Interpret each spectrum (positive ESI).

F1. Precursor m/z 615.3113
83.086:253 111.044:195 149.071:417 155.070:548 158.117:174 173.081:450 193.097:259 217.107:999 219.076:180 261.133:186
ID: Ion formula probably C29H47N2O12+. (p = 0.54). RT 4.2 min.
Annotated peaks: 261.133: C12H21O6+; 219.076: C11H11N2O3+; 217.107: C10H17O5+; 193.097: C10H13N2O2+; 173.081: C8H13O4+; 158.117: C8H16NO2+; 149.071: C8H9N2O+; 111.044: C6H7O2+; 83.086: C6H11+

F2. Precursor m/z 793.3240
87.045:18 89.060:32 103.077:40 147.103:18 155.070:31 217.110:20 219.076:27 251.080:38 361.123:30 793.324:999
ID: Ion formula probably C34H58KO18+. Another ion of the same compound would help confirm this. RT 4.2 min.

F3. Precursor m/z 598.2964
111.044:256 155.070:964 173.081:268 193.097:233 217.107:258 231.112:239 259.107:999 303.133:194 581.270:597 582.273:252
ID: Ion formula probably C28H44N3O11+. (p = 0.67). RT 4.2 min.
Annotated peaks: 581.270: C28H41N2O11+; 303.133: C16H19N2O4+; 259.107: C14H15N2O3+; 231.112: C13H15N2O2+; 217.107: C10H17O5+; 193.097: C10H13N2O2+; 173.081: C8H13O4+; 111.044: C6H7O2+

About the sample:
Sample origin: Homo sapiens
MS platform: Q Exactive
Preparation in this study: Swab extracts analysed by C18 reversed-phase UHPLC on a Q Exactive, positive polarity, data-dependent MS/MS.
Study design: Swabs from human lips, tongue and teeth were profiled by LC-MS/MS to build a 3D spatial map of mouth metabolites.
Material: mouth swab
Method: C18 RP-UHPLC, Q Exactive, positive mode
Data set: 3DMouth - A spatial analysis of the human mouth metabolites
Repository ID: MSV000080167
